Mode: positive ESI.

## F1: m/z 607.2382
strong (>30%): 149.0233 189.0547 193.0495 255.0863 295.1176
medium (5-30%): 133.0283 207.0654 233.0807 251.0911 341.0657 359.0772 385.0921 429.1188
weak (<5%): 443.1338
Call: Ion formula probably C28H40NaO13+. A better scan would help confirm this. Retention 13.4 min.
Peak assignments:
- 295.1176: C15H19O6+
- 255.0863: C12H15O6+
- 251.0911: C13H15O5+
- 233.0807: C13H13O4+
- 207.0654: C11H11O4+
- 193.0495: C10H9O4+
- 189.0547: C11H9O3+
- 149.0233: C8H5O3+
- 133.0283: C8H5O2+

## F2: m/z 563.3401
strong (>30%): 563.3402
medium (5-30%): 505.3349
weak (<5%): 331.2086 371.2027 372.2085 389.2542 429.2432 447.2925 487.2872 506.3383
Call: C26H52NaO11+; most likely C26H52O11 as [M+Na]+. No structure assigned. Retention 13.4 min.
Possible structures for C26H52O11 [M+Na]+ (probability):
- CC(O)COC(C)COC(C)COC(C)COC(C)COC(C)COC(C)COC(C)COCC(=O)O (in silico) 0.09
- CC(CO)OCC(C)OCC(C)OCC(C)OCC(C)OCC(C)OCC(C)OCC(C)OCC(=O)O (in silico) 0.06
- not listed 0.85
Peak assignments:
- 563.3402: C26H52NaO11+ precursor
- 487.2872: C23H44NaO9+ (loss of C3H8O2)
- 447.2925: C21H44NaO8+
- 389.2542: C20H37O7+
- 371.2027: C17H32NaO7+
- 331.2086: C15H32NaO6+

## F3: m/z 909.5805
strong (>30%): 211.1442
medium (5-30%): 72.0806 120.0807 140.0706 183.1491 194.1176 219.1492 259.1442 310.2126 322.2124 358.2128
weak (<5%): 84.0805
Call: By mass alone: 140.0706 C7H10NO2+, 120.0807 C8H10N+, 72.0806 C4H10N+. No confident formula. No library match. Retention 13.6 min.

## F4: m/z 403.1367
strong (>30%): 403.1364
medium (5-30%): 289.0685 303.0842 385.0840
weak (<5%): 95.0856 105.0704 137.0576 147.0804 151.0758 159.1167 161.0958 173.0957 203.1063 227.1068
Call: Ion formula probably C19H24NaO8+. Retention 13.7 min.
Possible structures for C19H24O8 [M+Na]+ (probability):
- 3,15-Diacetyldeoxynivalenol, CC(=O)OCC12C(C=C(C)C(=O)C1O)OC1C(OC(C)=O)CC2(C)C12CO2 0.12
- Dihydrohypothemycin, COc1cc(O)c2c(c1)C1OC1CC(O)C(O)C(=O)CCCC(C)OC2=O 0.03
- not listed 0.85
Peak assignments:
- 403.1364: C19H24NaO8+ precursor
- 303.0842: C14H16NaO6+
- 289.0685: C13H14NaO6+
- 227.1068: C15H15O2+
- 203.1063: C13H15O2+
- 173.0957: C12H13O+
- 161.0958: C11H13O+
- 159.1167: C12H15+
- 151.0758: C9H11O2+
- 147.0804: C10H11O+
- 137.0576: C6H10NaO2+
- 105.0704: C8H9+
- 95.0856: C7H11+

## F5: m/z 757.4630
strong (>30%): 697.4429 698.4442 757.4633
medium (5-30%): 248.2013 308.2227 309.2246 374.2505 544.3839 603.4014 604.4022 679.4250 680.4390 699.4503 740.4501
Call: Ion formula probably C42H65N2O10+. A better scan would help confirm this. Retention 13.8 min.

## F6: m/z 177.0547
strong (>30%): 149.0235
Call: [M+H-H2O]+ of C10H10O4; best candidate, uncertain: Monoethyl phthalate, CCOC(=O)c1ccccc1C(=O)O. Retention 13.9 min.
Possible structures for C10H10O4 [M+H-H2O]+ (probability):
- Monoethyl phthalate, CCOC(=O)c1ccccc1C(=O)O 0.65
- not listed 0.35
Peak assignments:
- 149.0235: C8H5O3+ (loss of C2H4)

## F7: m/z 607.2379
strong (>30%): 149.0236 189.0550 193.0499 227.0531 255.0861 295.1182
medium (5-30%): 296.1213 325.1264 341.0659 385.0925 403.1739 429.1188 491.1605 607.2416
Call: Ion formula probably C28H40NaO13+. A better scan would help confirm this. Retention 14.0 min.
Peak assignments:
- 607.2416: C28H40NaO13+ precursor
- 403.1739: C22H27O7+
- 325.1264: C14H22NaO7+
- 295.1182: C15H19O6+
- 255.0861: C12H15O6+
- 227.0531: C8H12NaO6+
- 193.0499: C10H9O4+
- 189.0550: C11H9O3+
- 149.0236: C8H5O3+

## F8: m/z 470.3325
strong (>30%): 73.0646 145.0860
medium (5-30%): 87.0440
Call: C22H48NO9+; most likely C22H44O9 as [M+NH4]+. No structure assigned. Retention 14.1 min.
Peak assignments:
- 145.0860: C7H13O3+
- 87.0440: C4H7O2+
- 73.0646: C4H9O+

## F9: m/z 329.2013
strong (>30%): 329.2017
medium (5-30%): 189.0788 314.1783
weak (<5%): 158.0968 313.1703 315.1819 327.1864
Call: Ion formula probably C23H25N2+. Retention 14.2 min.
Peak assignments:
- 329.2017: C23H25N2+ precursor
- 314.1783: C22H22N2+•
- 313.1703: C22H21N2+ (loss of CH4)
- 158.0968: C11H12N+

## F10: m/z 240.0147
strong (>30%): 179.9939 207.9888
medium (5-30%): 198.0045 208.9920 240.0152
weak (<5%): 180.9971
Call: Likely methyl 2-(1,3-benzothiazol-2-ylsulfanyl)acetate, COC(=O)CSc1nc2ccccc2s1 (C10H9NO2S2, [M+H]+). Likely class: Benzothiazoles. Retention 14.3 min.
Possible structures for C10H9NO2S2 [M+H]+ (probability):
- methyl 2-(1,3-benzothiazol-2-ylsulfanyl)acetate, COC(=O)CSc1nc2ccccc2s1 0.80
- not listed 0.20
Peak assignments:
- 240.0152: C10H10NO2S2+ precursor
- 207.9888: C9H6NOS2+ (loss of CH4O)
- 198.0045: C8H8NOS2+ (loss of C2H2O)
- 179.9939: C8H6NS2+ (loss of C2H4O2)

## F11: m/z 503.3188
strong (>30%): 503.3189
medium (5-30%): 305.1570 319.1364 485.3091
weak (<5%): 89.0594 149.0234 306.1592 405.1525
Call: C24H48NaO9+; most likely C24H48O9 as [M+Na]+. No structure assigned. A better scan would help confirm this. Retention 14.4 min.
Peak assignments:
- 503.3189: C24H48NaO9+ precursor
- 485.3091: C24H46NaO8+ (loss of H2O)
- 319.1364: C12H24NaO8+
- 305.1570: C12H26NaO7+
- 149.0234: C8H5O3+
- 89.0594: C4H9O2+

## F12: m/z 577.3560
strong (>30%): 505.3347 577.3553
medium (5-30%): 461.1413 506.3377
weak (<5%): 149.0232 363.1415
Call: C27H54NaO11+; most likely C27H54O11 as [M+Na]+. No structure assigned. A better scan would help confirm this. Retention 14.5 min.
Possible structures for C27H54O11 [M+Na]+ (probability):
- CC(O)COC(C)COC(C)COC(C)COC(C)COC(C)COC(C)COC(C)COCCC(=O)O 0.23
- CCCCCCCCOCCOCCOCCOCCOCCOCCOCCOCCOCCC(=O)O 0.22
- not listed 0.55
Peak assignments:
- 577.3553: C27H54NaO11+ precursor
- 505.3347: C24H50NaO9+ (loss of C3H4O2)
- 149.0232: C8H5O3+

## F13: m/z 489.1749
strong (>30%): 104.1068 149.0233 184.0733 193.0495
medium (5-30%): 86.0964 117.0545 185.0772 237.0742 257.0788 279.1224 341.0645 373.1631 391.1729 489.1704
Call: By mass alone: 117.0545 C5H9O3+, 104.1068 C5H14NO+, 86.0964 C5H12N+. Possible markers: 104.1068 (choline). No confident formula. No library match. Retention 14.5 min.

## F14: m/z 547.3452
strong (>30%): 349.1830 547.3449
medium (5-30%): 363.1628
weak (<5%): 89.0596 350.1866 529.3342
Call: C26H52NaO10+; most likely C26H52O10 as [M+Na]+. No structure assigned. Retention 14.5 min.
Peak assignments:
- 547.3449: C26H52NaO10+ precursor
- 529.3342: C26H50NaO9+ (loss of H2O)
- 363.1628: C14H28NaO9+
- 349.1830: C14H30NaO8+
- 89.0596: C4H9O2+

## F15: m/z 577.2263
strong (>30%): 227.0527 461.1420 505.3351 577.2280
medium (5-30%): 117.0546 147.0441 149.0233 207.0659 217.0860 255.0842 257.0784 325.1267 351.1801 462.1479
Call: C27H38NaO12+; most likely C27H38O12 as [M+Na]+. No structure assigned. A better scan would help confirm this. Retention 14.6 min.
Peak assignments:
- 577.2280: C27H38NaO12+ precursor
- 461.1420: C21H26NaO10+
- 351.1801: C19H27O6+
- 325.1267: C16H21O7+
- 257.0784: C13H14NaO4+
- 255.0842: C10H16NaO6+
- 227.0527: C8H12NaO6+
- 217.0860: C13H13O3+
- 207.0659: C11H11O4+
- 149.0233: C8H5O3+
- 147.0441: C9H7O2+
- 117.0546: C5H9O3+

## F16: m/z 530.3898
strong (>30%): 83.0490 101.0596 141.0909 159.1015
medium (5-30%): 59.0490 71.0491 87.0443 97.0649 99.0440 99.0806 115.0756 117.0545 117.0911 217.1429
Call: C25H56NO10+; most likely C25H52O10 as [M+NH4]+. No structure assigned. Retention 14.7 min.
Peak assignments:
- 217.1429: C11H21O4+
- 159.1015: C8H15O3+
- 141.0909: C8H13O2+
- 117.0911: C6H13O2+
- 117.0545: C5H9O3+
- 115.0756: C6H11O2+
- 101.0596: C5H9O2+
- 99.0806: C6H11O+
- 99.0440: C5H7O2+
- 97.0649: C6H9O+
- 87.0443: C4H7O2+
- 83.0490: C5H7O+
- 71.0491: C4H7O+
- 59.0490: C3H7O+

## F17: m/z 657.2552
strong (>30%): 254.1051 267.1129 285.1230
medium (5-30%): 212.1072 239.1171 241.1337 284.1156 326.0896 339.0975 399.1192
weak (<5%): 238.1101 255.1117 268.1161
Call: Ion formula probably C35H37N4O9+. Likely class: Tetrapyrroles and derivatives. Retention 14.7 min.
Peak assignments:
- 399.1192: C20H19N2O7+
- 339.0975: C18H15N2O5+
- 285.1230: C16H17N2O3+
- 284.1156: C16H16N2O3+•
- 267.1129: C16H15N2O2+
- 255.1117: C15H15N2O2+
- 254.1051: C15H14N2O2+•
- 241.1337: C15H17N2O+
- 239.1171: C15H15N2O+
- 212.1072: C14H14NO+

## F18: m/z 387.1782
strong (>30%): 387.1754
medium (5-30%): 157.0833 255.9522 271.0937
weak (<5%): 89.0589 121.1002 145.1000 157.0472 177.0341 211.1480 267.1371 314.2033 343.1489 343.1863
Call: Ion formula probably C20H28NaO6+. Retention 14.7 min.
Peak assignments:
- 387.1754: C20H28NaO6+ precursor
- 271.0937: C14H16NaO4+
- 267.1371: C18H19O2+
- 211.1480: C16H19+
- 157.0833: C6H14NaO3+
- 157.0472: C5H10NaO4+
- 121.1002: C9H13+
- 89.0589: C4H9O2+

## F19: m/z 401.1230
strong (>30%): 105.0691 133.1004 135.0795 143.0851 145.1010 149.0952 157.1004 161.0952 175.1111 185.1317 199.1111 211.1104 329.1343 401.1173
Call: Ion formula probably C21H21O8+. A better scan would help confirm this. Retention 14.8 min.
Peak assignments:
- 199.1111: C14H15O+
- 185.1317: C14H17+
- 175.1111: C12H15O+
- 161.0952: C11H13O+
- 157.1004: C12H13+
- 149.0952: C10H13O+
- 145.1010: C11H13+
- 143.0851: C11H11+
- 135.0795: C9H11O+
- 133.1004: C10H13+
- 105.0691: C8H9+

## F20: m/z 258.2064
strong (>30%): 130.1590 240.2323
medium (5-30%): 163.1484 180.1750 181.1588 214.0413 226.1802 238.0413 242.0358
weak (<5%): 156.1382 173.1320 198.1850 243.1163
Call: Ion formula C14H28NO3+; adduct and structure open. Retention 14.8 min.
Peak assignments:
- 226.1802: C13H24NO2+ (loss of CH4O)
- 198.1850: C12H24NO+ (loss of C2H4O2)
- 181.1588: C12H21O+ (loss of C2H7NO2)
- 180.1750: C12H22N+ (loss of C2H6O3)
- 173.1320: C13H17+ (loss of CH11NO3)
- 163.1484: C12H19+ (loss of C2H9NO3)
- 156.1382: C9H18NO+
- 130.1590: C8H20N+

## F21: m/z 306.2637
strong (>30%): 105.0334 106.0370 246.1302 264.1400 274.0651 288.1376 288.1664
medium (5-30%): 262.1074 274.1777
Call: Ion formula probably C16H36NO4+. A better scan would help confirm this. Retention 14.8 min.

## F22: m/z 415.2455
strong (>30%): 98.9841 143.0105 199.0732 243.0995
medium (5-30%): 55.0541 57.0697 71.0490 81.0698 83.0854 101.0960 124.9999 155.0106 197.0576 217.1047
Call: C18H40O8P+; most likely C18H39O8P as [M+H]+. No structure assigned. Likely class: Organic phosphoric acids and derivatives. Retention 14.9 min.
Possible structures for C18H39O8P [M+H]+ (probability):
- bis(2-butoxyethyl) 2-(3-hydroxybutoxy)ethyl phosphate, CCCCOCCOP(=O)(OCCOCCCC)OCCOCCC(C)O 0.30
- bis(2-butoxyethyl) 2-(2-hydroxybutoxy)ethyl phosphate, CCCCOCCOP(=O)(OCCOCCCC)OCCOCC(O)CC (in silico) 0.06
- bis(2-butoxyethyl) 2-(4-hydroxybutoxy)ethyl phosphate, CCCCOCCOP(=O)(OCCOCCCC)OCCOCCCCO 0.05
- bis(2-butoxyethyl) 2-(1-hydroxybutoxy)ethyl phosphate, CCCCOCCOP(=O)(OCCOCCCC)OCCOC(O)CCC 0.05
- not listed 0.54
Peak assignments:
- 243.0995: C8H20O6P+
- 199.0732: C6H16O5P+
- 197.0576: C6H14O5P+
- 155.0106: C3H8O5P+
- 143.0105: C2H8O5P+
- 124.9999: C2H6O4P+
- 101.0960: C6H13O+
- 98.9841: H4O4P+
- 83.0854: C6H11+
- 81.0698: C6H9+
- 71.0490: C4H7O+
- 57.0697: C4H9+
- 55.0541: C4H7+

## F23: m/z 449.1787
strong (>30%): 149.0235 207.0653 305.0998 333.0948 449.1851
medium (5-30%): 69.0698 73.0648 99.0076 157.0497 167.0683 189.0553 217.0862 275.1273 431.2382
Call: By mass alone: 157.0497 C7H9O4+, 99.0076 C4H3O3+, 73.0648 C4H9O+, 69.0698 C5H9+. No confident formula. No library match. Retention 15.0 min.

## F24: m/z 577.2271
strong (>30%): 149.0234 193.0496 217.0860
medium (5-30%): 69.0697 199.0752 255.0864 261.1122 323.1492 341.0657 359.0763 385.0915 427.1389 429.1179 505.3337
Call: C29H37O12+; most likely C29H36O12 as [M+H]+. No structure assigned. Retention 15.0 min.
Peak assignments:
- 429.1179: C22H21O9+
- 427.1389: C23H23O8+
- 385.0915: C20H17O8+
- 359.0763: C18H15O8+
- 341.0657: C18H13O7+
- 323.1492: C17H23O6+
- 261.1122: C15H17O4+
- 255.0864: C12H15O6+
- 217.0860: C13H13O3+
- 199.0752: C13H11O2+
- 193.0496: C10H9O4+
- 149.0234: C8H5O3+
- 69.0697: C5H9+

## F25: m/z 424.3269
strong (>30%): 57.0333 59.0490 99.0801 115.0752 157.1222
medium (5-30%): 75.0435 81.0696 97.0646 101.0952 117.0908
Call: [M+NH4]+ of C21H42O7; best candidate, uncertain: C=CCOCC(C)OCC(C)OCC(C)OCC(C)OCC(C)OCC(C)O. Likely class: Organooxygen compounds. Retention 15.1 min.
Possible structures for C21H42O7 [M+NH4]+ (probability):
- C=CCOCC(C)OCC(C)OCC(C)OCC(C)OCC(C)OCC(C)O 0.62
- C=CCOC(C)COC(C)COC(C)COC(C)COC(C)COC(C)CO (in silico) 0.03
- not listed 0.35
Peak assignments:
- 157.1222: C9H17O2+
- 117.0908: C6H13O2+
- 115.0752: C6H11O2+
- 101.0952: C6H13O+
- 99.0801: C6H11O+
- 97.0646: C6H9O+
- 81.0696: C6H9+
- 75.0435: C3H7O2+
- 59.0490: C3H7O+
- 57.0333: C3H5O+

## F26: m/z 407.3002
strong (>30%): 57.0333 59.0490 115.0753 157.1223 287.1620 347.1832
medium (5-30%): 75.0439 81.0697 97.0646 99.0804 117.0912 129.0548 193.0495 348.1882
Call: Tentatively C=CCOCC(C)OCC(C)OCC(C)OCC(C)OCC(C)OCC(C)O or a related isomer (C21H42O7, [M+H]+). Likely class: Organooxygen compounds. Retention 15.1 min.
Possible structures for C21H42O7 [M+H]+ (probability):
- C=CCOCC(C)OCC(C)OCC(C)OCC(C)OCC(C)OCC(C)O 0.29
- not listed 0.71
Peak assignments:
- 157.1223: C9H17O2+
- 129.0548: C6H9O3+
- 117.0912: C6H13O2+
- 115.0753: C6H11O2+
- 99.0804: C6H11O+
- 97.0646: C6H9O+
- 81.0697: C6H9+
- 75.0439: C3H7O2+
- 59.0490: C3H7O+
- 57.0333: C3H5O+

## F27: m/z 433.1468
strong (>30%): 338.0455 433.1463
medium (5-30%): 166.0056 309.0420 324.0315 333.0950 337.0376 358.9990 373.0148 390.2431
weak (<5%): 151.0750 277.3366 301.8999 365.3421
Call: Ion formula probably C20H26NaO9+. A better scan would help confirm this. Retention 15.2 min.

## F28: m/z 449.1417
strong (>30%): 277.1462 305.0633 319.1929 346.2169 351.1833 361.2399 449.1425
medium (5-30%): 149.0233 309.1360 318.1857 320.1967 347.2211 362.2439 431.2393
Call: Ion formula probably C20H26NaO10+. Retention 15.3 min.

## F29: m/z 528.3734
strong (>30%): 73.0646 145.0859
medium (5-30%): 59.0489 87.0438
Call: C25H54NO10+; most likely C25H50O10 as [M+NH4]+. No structure assigned. Retention 15.4 min.
Peak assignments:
- 145.0859: C7H13O3+
- 87.0438: C4H7O2+
- 73.0646: C4H9O+
- 59.0489: C3H7O+

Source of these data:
Source given for the study: environmental samples
Instrument: Q Exactive
Preparation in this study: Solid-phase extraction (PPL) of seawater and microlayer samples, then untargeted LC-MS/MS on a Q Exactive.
Material: dissolved organic matter
Setting: seaspray mesocosm
Extract: solid-phase extraction (PPL)
Data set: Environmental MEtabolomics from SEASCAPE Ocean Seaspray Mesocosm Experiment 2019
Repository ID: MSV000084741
